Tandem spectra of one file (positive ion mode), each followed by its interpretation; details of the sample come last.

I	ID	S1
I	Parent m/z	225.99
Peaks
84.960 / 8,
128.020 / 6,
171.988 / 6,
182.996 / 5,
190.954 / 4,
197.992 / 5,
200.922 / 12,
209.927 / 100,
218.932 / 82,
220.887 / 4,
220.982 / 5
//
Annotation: Reads as inorganic or metal-containing ion. Observed at 35 s.

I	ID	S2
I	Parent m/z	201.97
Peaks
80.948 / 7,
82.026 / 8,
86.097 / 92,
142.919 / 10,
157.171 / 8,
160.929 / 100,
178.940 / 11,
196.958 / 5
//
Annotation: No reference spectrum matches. No formula scored well. Observed at 35 s.

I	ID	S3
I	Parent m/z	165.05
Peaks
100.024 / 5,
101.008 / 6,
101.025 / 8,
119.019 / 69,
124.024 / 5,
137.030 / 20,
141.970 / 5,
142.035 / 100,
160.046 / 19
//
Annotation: Reads as magnesium adduct ion (MgC6H9N2O2+). Observed at 33 s.

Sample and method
Organism listed for the study: Pseudonitzschia
Mass spectrometer: Q-Exactive
Project: Pseudonitzschia Metabolomes
Keywords: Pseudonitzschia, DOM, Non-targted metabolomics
